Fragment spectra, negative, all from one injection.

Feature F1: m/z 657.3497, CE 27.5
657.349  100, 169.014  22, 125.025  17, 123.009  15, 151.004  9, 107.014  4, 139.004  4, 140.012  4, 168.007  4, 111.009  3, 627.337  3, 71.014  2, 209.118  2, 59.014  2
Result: Tentative formulas, best first: C33H53O13- 0.88. If C33H53O13-: fragment formulas: 209.118 C12H17O3-, 169.014 C7H5O5-, 125.025 C6H5O3-, 111.009 C5H3O3-, 71.014 C3H3O2-, 59.014 C2H3O2-.

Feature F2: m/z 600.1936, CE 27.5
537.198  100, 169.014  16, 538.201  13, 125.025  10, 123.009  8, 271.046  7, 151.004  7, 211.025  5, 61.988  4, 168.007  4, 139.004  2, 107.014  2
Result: Ion formula probably C26H34NO15-.

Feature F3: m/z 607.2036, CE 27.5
607.203  100 [C29H35O14- (precursor)], 61.988  26, 459.187  26 [C21H31O11-], 169.014  23 [C7H5O5-], 125.025  23 [C6H5O3-], 123.009  23, 403.125  11 [C17H23O11-], 385.114  11 [C17H21O10-], 71.050  11 [C4H7O-], 151.004  10, 107.014  8, 168.007  8 [C7H4O5-•], 139.004  7, 533.130  7 [C25H25O13- (C4H10O lost)]
Result: Ion formula probably C29H35O14-. Estimated probability 0.77.

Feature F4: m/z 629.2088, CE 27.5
539.213  100 [C26H35O12- (C2H2O4 lost)], 88.988  34 [C2HO4-], 169.014  23 [C7H5O5-], 125.025  16 [C6H5O3-], 540.217  11, 123.009  9, 151.004  8, 60.993  6 [CHO3-], 61.988  5, 59.014  5 [C2H3O2-], 300.027  5, 96.960  4, 313.056  4 [C13H13O9-], 107.014  3
Result: Ion formula probably C28H37O16-. Estimated probability 0.81.

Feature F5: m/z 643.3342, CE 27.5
209.118  100 [C12H17O3-], 197.119  88 [C11H17O3-], 227.129  13 [C12H19O4-], 253.093  9 [C9H17O8-], 210.122  6, 169.124  5 [C10H17O2-], 198.122  4, 83.050  4 [C5H7O-], 163.113  4 [C11H15O-], 59.014  4, 71.014  4, 201.114  3, 101.024  3, 89.025  3
Result: Likely formula C32H52O13 ([M-H]-, ion C32H51O13-). Estimated probability 0.72.

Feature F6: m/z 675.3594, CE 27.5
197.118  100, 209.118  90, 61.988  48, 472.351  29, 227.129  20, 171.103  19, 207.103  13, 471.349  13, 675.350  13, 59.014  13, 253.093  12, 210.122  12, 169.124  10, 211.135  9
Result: Small ions: 171.103 C9H15O3-, 169.124 C10H17O2-, 59.014 C2H3O2-.

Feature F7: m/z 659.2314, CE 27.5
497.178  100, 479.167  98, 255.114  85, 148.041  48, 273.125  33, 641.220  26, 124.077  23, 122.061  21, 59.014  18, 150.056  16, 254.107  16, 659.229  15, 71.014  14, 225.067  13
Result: Neutral losses: C6H10O5 to 497.178. Small ions: 124.077 C7H10NO-, 122.061 C7H8NO-, 71.014 C3H3O2-, 59.014 C2H3O2-. Tentative formulas, best first: C28H39N2O16- 0.24.

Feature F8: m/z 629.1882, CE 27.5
300.028  100 [C15H8O7-•], 629.188  82 [C31H33O14- (precursor)], 271.025  71, 301.035  33, 255.030  29, 243.030  13 [C13H7O5-], 151.004  12, 463.088  11 [C21H19O12-], 567.246  8, 169.014  7 [C7H5O5-], 272.030  5, 125.025  5 [C6H5O3-], 107.014  4, 123.009  4
Result: Tentatively Cypellogin A, CC(C)(O)C1CC=C(C(=O)OCC2OC(Oc3c(-c4ccc(O)c(O)c4)oc4cc(O)cc(O)c4c3=O)C(O)C(O)C2O)CC1 or a related isomer (C31H34O14, [M-H]-). Likely class: Flavonoids. Estimated probability 0.63.
Ranked candidates for C31H34O14 [M-H]-: Cypellogin A, CC(C)(O)C1CC=C(C(=O)OCC2OC(Oc3c(-c4ccc(O)c(O)c4)oc4cc(O)cc(O)c4c3=O)C(O)C(O)C2O)CC1 (0.63); none of these (0.37)

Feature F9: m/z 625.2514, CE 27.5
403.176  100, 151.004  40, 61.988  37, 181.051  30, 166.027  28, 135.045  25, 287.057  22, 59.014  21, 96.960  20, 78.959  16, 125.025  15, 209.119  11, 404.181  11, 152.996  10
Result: Small ions: 125.025 C6H5O3-, 59.014 C2H3O2-.

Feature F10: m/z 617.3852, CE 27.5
617.385  100 [C39H53O6- (precursor)], 145.030  72 [C9H5O2-], 117.035  23 [C8H5O-], 119.050  5 [C8H7O-], 146.033  3, 121.030  2, 453.338  1
Result: Tentatively 3-O-E-p-coumaroyl alphitolic acid, C=C(C)C1CCC2(C(=O)O)CCC3(C)C(CCC4C5(C)CC(O)C(OC(=O)C=Cc6ccc(O)cc6)C(C)(C)C5CCC43C)C12 or a related isomer (C39H54O6, [M-H]-). Likely class: Prenol lipids. Estimated probability 0.66.
Ranked candidates for C39H54O6 [M-H]-: 3-O-cis-Coumaroylmaslinic acid, CC1(C)CCC2(C(=O)O)CCC3(C)C(=CCC4C5(C)CC(O)C(OC(=O)C=Cc6ccc(O)cc6)C(C)(C)C5CCC43C)C2C1 (0.10); CC1CCC2(C(=O)O)CCC3(C)C(=CCC4C5(C)CC(O)C(OC(=O)C=Cc6ccc(O)cc6)C(C)(C)C5CCC43C)C2C1C (0.05); 3-O-E-p-coumaroyl alphitolic acid, C=C(C)C1CCC2(C(=O)O)CCC3(C)C(CCC4C5(C)CC(O)C(OC(=O)C=Cc6ccc(O)cc6)C(C)(C)C5CCC43C)C12 (0.05); CC1CC(C(=O)O)C2CCC3(C)C(=CCC4C5(C)CC(O)C(OC(=O)C=Cc6ccc(O)cc6)C(C)(C)C5CCC43C)C2C1C (0.04); none of these (0.76)

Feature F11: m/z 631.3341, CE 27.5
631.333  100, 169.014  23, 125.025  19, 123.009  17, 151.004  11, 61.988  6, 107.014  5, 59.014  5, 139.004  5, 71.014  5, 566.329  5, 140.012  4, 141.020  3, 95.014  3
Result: Tentative formulas, best first: C31H51O13- 0.88. If C31H51O13-: main product ions: 169.014 C7H5O5-, 141.020 C6H5O4-, 125.025 C6H5O3-, 95.014 C5H3O2-, 71.014 C3H3O2-, 59.014 C2H3O2-.

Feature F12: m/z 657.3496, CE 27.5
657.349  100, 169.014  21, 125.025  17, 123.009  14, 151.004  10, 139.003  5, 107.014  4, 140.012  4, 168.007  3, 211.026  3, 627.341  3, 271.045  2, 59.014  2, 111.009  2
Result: Neutral losses: CH2O to 627.341. Tentative formulas, best first: C33H53O13- 0.89. If C33H53O13-: assigned ions: 627.341 C32H51O12-, 211.026 C9H7O6-, 169.014 C7H5O5-, 125.025 C6H5O3-, 111.009 C5H3O3-, 59.014 C2H3O2-.

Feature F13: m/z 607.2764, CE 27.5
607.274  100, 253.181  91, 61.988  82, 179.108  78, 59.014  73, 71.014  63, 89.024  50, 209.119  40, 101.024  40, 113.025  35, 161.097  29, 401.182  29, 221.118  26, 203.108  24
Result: Small ions: 113.025 C5H5O3-, 101.024 C4H5O3-, 89.024 C3H5O3-, 71.014 C3H3O2-, 59.014 C2H3O2-. Commonly read as 113.025 (hexuronic acid or hexose fragment), 89.024 (lactate), though other structures fit.

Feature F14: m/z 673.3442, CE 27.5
209.118  100 [C12H17O3-], 227.129  13 [C12H19O4-], 253.093  6 [C9H17O8-], 210.122  6, 83.050  5 [C5H7O-], 163.113  3, 101.024  2, 165.128  2, 171.103  2
Result: Ion formula probably C33H53O14-. Estimated probability 0.75.

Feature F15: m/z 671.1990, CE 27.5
671.199  100 [C33H35O15- (precursor)], 169.014  69 [C7H5O5-], 125.025  59 [C6H5O3-], 313.057  15 [C13H13O9-], 123.009  13, 136.017  11 [C7H4O3-•], 107.014  11, 211.025  9 [C9H7O6-], 151.040  9 [C8H7O3-], 271.046  9 [C11H11O8-], 151.004  8, 519.187  6 [C26H31O11-], 168.006  6, 71.014  5 [C3H3O2-]
Result: Tentatively COc1cc(C2OCC3C(c4ccc(OC5OC(COC(=O)c6cc(O)c(O)c(O)c6)C(O)C(O)C5O)c(OC)c4)OCC23)ccc1O or a related isomer (C33H36O15, [M-H]-). Estimated probability 0.52.
Ranked candidates for C33H36O15 [M-H]-: COc1cc(C2OCC3C(c4ccc(OC5OC(COC(=O)c6cc(O)c(O)c(O)c6)C(O)C(O)C5O)c(OC)c4)OCC23)ccc1O (0.38); none of these (0.62)

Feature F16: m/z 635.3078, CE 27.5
635.305  100 [C33H47O12- (precursor)], 59.014  27 [C2H3O2-], 161.097  21 [C11H13O-], 187.113  19 [C13H15O-], 205.124  16 [C13H17O2-], 71.014  15 [C3H3O2-], 61.988  14, 249.114  12 [C14H17O4-], 189.092  12 [C12H13O2-], 169.015  11 [C7H5O5-], 125.025  9 [C6H5O3-], 101.025  8 [C4H5O3-], 153.092  8 [C9H13O2-], 161.134  7 [C12H17-]
Result: Ion formula probably C33H47O12-. Estimated probability 0.76.

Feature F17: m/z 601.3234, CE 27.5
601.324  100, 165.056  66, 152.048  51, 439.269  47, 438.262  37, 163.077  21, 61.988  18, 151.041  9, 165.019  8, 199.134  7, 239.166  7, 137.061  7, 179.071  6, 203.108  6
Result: Small ions: 137.061 C8H9O2-.

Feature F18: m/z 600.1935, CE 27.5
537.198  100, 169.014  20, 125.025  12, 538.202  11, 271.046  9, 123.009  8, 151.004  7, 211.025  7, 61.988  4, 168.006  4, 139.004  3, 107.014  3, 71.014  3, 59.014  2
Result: Ion formula probably C26H34NO15-.

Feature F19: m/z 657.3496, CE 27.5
209.118  100 [C12H17O3-], 211.134  78 [C12H19O3-], 227.129  13 [C12H19O4-], 253.093  9 [C9H17O8-], 210.122  5, 183.139  5 [C11H19O2-], 212.137  5, 83.050  4 [C5H7O-], 163.113  3, 59.014  3, 101.024  3, 165.129  2, 235.082  2, 447.224  2
Result: Likely formula C33H54O13 ([M-H]-, ion C33H53O13-). Estimated probability 0.73.

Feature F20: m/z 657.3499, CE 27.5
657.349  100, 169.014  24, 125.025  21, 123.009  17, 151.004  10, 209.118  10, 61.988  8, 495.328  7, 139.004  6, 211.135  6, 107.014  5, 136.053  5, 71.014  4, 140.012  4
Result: Small ions: 125.025 C6H5O3-, 71.014 C3H3O2-.

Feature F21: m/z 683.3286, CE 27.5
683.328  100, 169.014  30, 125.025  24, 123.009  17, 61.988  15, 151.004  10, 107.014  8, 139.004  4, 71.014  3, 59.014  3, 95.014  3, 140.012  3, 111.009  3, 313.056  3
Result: Small ions: 125.025 C6H5O3-, 111.009 C5H3O3-, 95.014 C5H3O2-, 71.014 C3H3O2-, 59.014 C2H3O2-.

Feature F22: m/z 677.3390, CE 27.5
171.103  100 [C9H15O3-], 209.118  97 [C12H17O3-], 61.988  71, 197.118  33 [C11H17O3-], 71.014  26 [C3H3O2-], 213.150  25 [C12H21O3-], 227.129  14 [C12H19O4-], 59.014  14 [C2H3O2-], 210.122  14, 253.093  12 [C9H17O8-], 89.024  10 [C3H5O3-], 199.098  8 [C10H15O4-], 87.009  8 [C3H3O3-], 677.339  8 [C32H53O15- (precursor)]
Result: Ion formula probably C32H53O15-. Estimated probability 0.81.

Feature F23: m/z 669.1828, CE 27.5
300.028  100 [C15H8O7-•], 301.035  98 [C15H9O7-], 271.025  68, 463.088  46 [C21H19O12-], 625.193  32 [C32H33O13- (CO2 lost)], 255.030  30, 151.004  21, 669.183  19 [C33H33O15- (precursor)], 243.030  15 [C13H7O5-], 178.999  10, 272.030  6, 302.039  6, 464.093  6, 61.988  5
Result: Likely formula C33H34O15 ([M-H]-, ion C33H33O15-). Estimated probability 0.78.

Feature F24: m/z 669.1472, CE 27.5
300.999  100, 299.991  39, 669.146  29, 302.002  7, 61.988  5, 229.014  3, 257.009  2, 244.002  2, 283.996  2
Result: Ion formula probably C32H29O16-. Estimated probability 0.51.

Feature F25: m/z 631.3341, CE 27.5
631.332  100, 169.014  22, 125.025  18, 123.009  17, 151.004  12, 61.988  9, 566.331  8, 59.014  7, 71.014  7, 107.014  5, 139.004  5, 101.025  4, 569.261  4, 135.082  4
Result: Small ions: 125.025 C6H5O3-, 101.025 C4H5O3-, 71.014 C3H3O2-, 59.014 C2H3O2-.

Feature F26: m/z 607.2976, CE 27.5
253.181  100 [C15H25O3-], 61.988  36, 59.014  33 [C2H3O2-], 71.014  29 [C3H3O2-], 89.025  26 [C3H5O3-], 209.118  24 [C12H17O3-], 101.024  16 [C4H5O3-], 57.035  12 [C3H5O-], 179.108  12 [C11H15O2-], 125.025  10 [C6H5O3-], 96.960  10, 149.046  9 [C5H9O5-], 113.025  8 [C5H5O3-], 293.087  8
Result: Ion formula probably C28H47O14-. Estimated probability 0.78.

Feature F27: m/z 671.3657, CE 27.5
136.053  100 [C8H8O2-•], 165.092  97 [C10H13O2-], 509.311  89, 169.014  73 [C7H5O5-], 125.025  68 [C6H5O3-], 123.009  50, 150.069  39 [C9H10O2-•], 151.004  28, 135.045  27 [C8H7O2-], 463.307  24 [C27H43O6-], 149.061  22 [C9H9O2-], 107.014  14, 179.035  14 [C9H7O4-], 211.026  14 [C9H7O6-]
Result: Ion formula probably C34H55O13-. Estimated probability 0.70.

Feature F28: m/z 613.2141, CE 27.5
125.025  100 [C6H5O3-], 523.215  99, 88.988  90 [C2HO4-], 96.960  83, 169.014  83 [C7H5O5-], 165.056  72 [C9H9O3-], 150.032  40 [C8H6O3-•], 59.014  38 [C2H3O2-], 149.024  33 [C8H5O3-], 61.988  29, 123.009  28, 109.030  21 [C6H5O2-], 71.014  20 [C3H3O2-], 565.207  20
Result: Ion formula probably C28H37O15-. Estimated probability 0.88.

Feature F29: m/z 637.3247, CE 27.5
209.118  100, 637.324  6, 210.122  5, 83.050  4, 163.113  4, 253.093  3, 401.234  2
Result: Tentative formulas, best first: C33H49O12- 0.30; C34H45N4O8- 0.23.

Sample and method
Organism listed for the study: Syzygium hancei
Mass spectrometer: Q Exactive
Data set: Reference metabolome of Syzygium hancei, several tissues, redundant spectra removed
